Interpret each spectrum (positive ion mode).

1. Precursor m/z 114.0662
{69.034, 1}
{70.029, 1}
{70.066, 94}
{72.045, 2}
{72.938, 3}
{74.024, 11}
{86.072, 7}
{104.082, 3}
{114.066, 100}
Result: The ion is C4H8N3O+. Observed at 16 s.

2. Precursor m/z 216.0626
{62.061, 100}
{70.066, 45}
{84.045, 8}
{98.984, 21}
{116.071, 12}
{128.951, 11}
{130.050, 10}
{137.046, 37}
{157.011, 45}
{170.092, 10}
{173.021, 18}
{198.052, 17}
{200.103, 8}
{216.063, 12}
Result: Likely glycerol-3-phosphoethanolamine, NCCOP(=O)(O)OCC(O)CO (C5H14NO6P, [M+H]+). Observed at 16 s.
Fragment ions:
62.061 C2H8NO+
70.066 C4H8N+
84.045 C4H6NO+
98.984 H4O4P+
116.071 C5H10NO2+ (loss of H5O4P)
130.050 C5H8NO3+ (loss of H7O3P)
173.021 C3H10O6P+ (loss of C2H5N)
198.052 C5H13NO5P+ (loss of H2O)
216.063 precursor
Possible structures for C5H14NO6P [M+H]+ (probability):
glycerol-3-phosphoethanolamine, NCCOP(=O)(O)OCC(O)CO: 83%
not listed: 17%

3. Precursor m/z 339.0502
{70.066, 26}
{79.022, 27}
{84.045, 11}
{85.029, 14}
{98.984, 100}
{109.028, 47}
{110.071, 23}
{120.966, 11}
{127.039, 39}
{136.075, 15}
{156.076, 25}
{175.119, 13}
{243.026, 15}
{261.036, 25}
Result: By mass alone: 136.075 C8H10NO+, 127.039 C6H7O3+, 110.071 C5H8N3+, 109.028 C6H5O2+. Often a marker: 110.071 (histidine immonium); isomers are possible. No formula scored well. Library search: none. Observed at 19 s.

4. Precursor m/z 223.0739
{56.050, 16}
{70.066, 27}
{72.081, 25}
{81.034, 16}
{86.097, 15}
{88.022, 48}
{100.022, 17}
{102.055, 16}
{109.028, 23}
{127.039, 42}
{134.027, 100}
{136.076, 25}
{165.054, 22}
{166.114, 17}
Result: [M+H]+ of C7H14N2O4S; probably Cystathionine, NC(CCSCC(N)C(=O)O)C(=O)O or a near isomer. Observed at 19 s.
Fragment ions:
56.050 C3H6N+
70.066 C4H8N+
72.081 C4H10N+
81.034 C5H5O+
86.097 C5H12N+
88.022 C3H6NS+
100.022 C4H6NS+
102.055 C4H8NO2+
109.028 C6H5O2+
127.039 C6H7O3+ (loss of CH8N2OS)
134.027 C4H8NO2S+ (loss of C3H7NO2)
Possible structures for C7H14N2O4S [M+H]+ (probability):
Cystathionine, NC(CCSCC(N)C(=O)O)C(=O)O: 45%
not listed: 55%

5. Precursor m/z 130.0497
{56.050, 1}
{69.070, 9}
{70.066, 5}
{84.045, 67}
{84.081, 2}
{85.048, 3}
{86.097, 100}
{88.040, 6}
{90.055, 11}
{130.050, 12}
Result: The ion is C5H8NO3+. Some main peaks are unassigned, so the spectrum may be mixed. Observed at 20 s.

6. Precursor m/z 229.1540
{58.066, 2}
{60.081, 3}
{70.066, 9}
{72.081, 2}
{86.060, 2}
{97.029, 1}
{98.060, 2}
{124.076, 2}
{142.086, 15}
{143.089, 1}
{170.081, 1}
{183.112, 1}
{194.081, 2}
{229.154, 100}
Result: Likely Tmap, CC(C(=O)N1CCCC1C(=O)[O-])[N+](C)(C)C (C11H21N2O3, [M]+). Observed at 21 s.
Fragment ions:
58.066 C3H8N+
60.081 C3H10N+ protonated trimethylamine
70.066 C4H8N+ pyrrolinium (proline/pyrrolidine immonium)
72.081 C4H10N+
86.060 C4H8NO+
97.029 C5H5O2+
98.060 C5H8NO+
124.076 C7H10NO+
142.086 C7H12NO2+ (loss of C4H9NO)
170.081 C8H12NO3+ (loss of C3H9N)
183.112 C9H15N2O2+ (loss of C2H6O)
229.154 precursor
Possible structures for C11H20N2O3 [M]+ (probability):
Tmap, CC(C(=O)N1CCCC1C(=O)[O-])[N+](C)(C)C: 79%
not listed: 21%

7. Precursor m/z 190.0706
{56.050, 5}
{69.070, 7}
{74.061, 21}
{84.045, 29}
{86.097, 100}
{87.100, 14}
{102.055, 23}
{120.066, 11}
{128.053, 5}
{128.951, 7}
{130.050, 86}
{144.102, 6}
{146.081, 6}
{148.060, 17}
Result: Tentatively N-acetyl-dl-glutamic acid, CC(=O)NC(CCC(=O)O)C(=O)O (C7H11NO5, [M+H]+). Observed at 22 s.
Fragment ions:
56.050 C3H6N+
69.070 C5H9+
74.061 C3H8NO+
84.045 C4H6NO+
102.055 C4H8NO2+ (loss of C3H4O3)
120.066 C4H10NO3+ (loss of C3H2O2)
130.050 C5H8NO3+ (loss of C2H4O2)
146.081 C6H12NO3+ (loss of CO2)
148.060 C5H10NO4+ (loss of C2H2O)
Possible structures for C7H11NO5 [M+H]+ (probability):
N-acetyl-dl-glutamic acid, CC(=O)NC(CCC(=O)O)C(=O)O: 60%
not listed: 40%

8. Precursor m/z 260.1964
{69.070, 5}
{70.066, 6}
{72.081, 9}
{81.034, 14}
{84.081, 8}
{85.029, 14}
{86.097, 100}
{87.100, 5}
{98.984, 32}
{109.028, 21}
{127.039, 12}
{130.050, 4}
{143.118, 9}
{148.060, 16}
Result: Likely formula C12H25N3O3 ([M+H]+, ion C12H26N3O3+). Observed at 22 s.
Fragment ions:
69.070 C5H9+
70.066 C4H8N+
72.081 C4H10N+
81.034 C5H5O+
84.081 C5H10N+
85.029 C4H5O2+
86.097 C5H12N+
109.028 C6H5O2+
127.039 C6H7O3+
130.050 C5H8NO3+
143.118 C7H15N2O+

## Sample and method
Species: Homo sapiens
Mass spectrometer: Q Exactive
Study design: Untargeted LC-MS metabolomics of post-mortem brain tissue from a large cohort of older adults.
Run details: material: brain tissue
Project: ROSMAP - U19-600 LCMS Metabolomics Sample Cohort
